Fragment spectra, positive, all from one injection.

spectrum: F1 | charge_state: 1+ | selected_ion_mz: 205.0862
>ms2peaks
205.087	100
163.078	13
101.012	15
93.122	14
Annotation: Ion formula probably C12H13O3+. A better scan would help confirm this. It comes off at 1531 s.

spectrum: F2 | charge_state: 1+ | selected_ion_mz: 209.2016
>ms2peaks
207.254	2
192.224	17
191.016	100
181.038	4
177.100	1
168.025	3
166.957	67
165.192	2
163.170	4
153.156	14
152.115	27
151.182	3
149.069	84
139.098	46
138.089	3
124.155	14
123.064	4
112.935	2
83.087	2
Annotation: The ion is C13H25N2+. A better scan would help confirm this. Some main peaks are unassigned, so the spectrum may be mixed. It comes off at 1532 s.

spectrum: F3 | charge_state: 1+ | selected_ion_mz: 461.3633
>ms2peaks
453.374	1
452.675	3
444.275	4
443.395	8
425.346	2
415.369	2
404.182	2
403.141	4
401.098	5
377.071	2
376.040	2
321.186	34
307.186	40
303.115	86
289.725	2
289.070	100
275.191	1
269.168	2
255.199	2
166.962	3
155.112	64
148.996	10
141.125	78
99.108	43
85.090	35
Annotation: The ion is C29H49O4+. A better scan would help confirm this. Some main peaks are unassigned, so the spectrum may be mixed. It comes off at 1533 s.

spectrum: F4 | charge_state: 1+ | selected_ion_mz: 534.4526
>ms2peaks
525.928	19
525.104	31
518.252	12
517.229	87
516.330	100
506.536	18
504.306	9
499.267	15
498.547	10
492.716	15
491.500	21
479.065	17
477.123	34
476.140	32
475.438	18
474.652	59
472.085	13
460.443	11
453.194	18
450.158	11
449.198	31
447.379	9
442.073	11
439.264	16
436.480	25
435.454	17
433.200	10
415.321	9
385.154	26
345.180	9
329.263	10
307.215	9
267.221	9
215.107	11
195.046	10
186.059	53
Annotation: Ion formula probably C33H60NO4+. A better scan would help confirm this. It comes off at 1538 s.

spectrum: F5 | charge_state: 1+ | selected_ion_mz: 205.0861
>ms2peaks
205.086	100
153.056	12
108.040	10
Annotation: Ion formula probably C12H13O3+. A better scan would help confirm this. (p = 0.75). It comes off at 1545 s.
Annotated peaks: 153.056 C8H9O3+ loss of C4H4; 205.086 precursor

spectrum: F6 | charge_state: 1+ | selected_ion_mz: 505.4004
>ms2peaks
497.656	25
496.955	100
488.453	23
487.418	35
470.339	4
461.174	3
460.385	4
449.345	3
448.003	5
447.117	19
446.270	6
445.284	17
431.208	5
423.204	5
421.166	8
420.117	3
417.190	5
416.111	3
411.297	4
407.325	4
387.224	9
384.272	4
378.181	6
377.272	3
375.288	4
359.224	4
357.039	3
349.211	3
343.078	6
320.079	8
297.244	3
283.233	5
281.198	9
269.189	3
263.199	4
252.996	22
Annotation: Ion formula probably C30H53N2O4+. A better scan would help confirm this. Some main peaks are unassigned, so the spectrum may be mixed. It comes off at 1549 s.

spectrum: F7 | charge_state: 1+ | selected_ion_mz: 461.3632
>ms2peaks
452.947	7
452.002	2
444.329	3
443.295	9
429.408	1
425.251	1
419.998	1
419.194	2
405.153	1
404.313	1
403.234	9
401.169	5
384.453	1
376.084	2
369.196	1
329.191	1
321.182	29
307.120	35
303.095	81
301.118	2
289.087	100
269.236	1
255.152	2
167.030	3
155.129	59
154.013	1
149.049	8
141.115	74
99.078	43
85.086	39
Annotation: The ion is C29H49O4+. A better scan would help confirm this. Some main peaks are unassigned, so the spectrum may be mixed. It comes off at 1553 s.

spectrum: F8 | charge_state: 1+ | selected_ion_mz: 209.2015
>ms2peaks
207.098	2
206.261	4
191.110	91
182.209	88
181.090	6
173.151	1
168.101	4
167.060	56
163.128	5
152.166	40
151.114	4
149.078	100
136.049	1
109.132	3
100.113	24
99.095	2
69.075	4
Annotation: The ion is C13H25N2+. A better scan would help confirm this. Some main peaks are unassigned, so the spectrum may be mixed. It comes off at 1555 s.

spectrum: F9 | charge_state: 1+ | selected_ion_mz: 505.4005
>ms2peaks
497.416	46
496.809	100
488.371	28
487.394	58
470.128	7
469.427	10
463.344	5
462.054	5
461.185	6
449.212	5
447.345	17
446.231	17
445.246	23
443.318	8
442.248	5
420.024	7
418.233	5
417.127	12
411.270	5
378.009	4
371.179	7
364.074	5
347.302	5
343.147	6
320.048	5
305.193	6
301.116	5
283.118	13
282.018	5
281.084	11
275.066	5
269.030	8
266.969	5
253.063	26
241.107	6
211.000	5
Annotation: Ion formula probably C30H53N2O4+. A better scan would help confirm this. It comes off at 1562 s.

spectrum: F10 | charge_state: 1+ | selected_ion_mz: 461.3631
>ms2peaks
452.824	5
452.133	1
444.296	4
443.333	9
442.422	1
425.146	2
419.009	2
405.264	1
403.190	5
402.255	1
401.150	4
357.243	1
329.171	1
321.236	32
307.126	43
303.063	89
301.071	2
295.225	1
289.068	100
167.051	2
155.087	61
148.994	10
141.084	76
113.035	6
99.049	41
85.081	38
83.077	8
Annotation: The ion is C29H49O4+. A better scan would help confirm this. Some main peaks are unassigned, so the spectrum may be mixed. It comes off at 1563 s.

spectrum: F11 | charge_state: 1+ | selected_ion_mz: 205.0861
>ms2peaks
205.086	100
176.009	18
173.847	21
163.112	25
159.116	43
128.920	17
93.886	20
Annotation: Ion formula probably C12H13O3+. A better scan would help confirm this. It comes off at 1566 s.

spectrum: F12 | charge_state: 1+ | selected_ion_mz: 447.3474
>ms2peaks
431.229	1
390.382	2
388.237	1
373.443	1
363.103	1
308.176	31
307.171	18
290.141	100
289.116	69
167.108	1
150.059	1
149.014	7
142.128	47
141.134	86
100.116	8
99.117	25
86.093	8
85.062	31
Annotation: Ion formula probably C28H47O4+. Some main peaks are unassigned, so the spectrum may be mixed. It comes off at 1570 s.

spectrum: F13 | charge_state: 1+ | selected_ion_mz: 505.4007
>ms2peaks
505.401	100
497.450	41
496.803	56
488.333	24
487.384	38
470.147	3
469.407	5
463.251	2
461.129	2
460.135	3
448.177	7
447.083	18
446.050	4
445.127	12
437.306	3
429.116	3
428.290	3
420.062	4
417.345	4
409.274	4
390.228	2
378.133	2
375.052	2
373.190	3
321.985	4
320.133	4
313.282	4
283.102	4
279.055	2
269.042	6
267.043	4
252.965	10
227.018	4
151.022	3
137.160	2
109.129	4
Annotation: Ion formula probably C30H53N2O4+. A better scan would help confirm this. It comes off at 1572 s.

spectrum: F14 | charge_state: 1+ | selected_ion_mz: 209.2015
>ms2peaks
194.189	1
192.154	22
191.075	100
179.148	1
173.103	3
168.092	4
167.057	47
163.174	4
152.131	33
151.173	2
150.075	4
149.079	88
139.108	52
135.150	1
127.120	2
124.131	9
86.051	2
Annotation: The ion is C13H25N2+. A better scan would help confirm this. Some main peaks are unassigned, so the spectrum may be mixed. It comes off at 1573 s.

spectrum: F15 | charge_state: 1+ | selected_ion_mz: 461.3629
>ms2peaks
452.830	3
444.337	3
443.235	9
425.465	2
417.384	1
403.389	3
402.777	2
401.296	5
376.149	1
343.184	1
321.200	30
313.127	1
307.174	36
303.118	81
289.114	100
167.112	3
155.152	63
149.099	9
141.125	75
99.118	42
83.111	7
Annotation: Ion formula probably C29H49O4+. This ion alone may not settle the call. Some main peaks are unassigned, so the spectrum may be mixed. It comes off at 1576 s.

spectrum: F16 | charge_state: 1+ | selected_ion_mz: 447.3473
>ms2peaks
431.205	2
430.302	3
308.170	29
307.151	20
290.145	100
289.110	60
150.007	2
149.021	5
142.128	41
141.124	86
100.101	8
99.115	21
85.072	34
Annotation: Ion formula probably C28H47O4+. Some main peaks are unassigned, so the spectrum may be mixed. It comes off at 1579 s.

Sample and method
Mass spectrometer: LTQ Velos ETD
Run type: pooled QC
Method: LC-MS/MS lipidomics, positive mode
Project: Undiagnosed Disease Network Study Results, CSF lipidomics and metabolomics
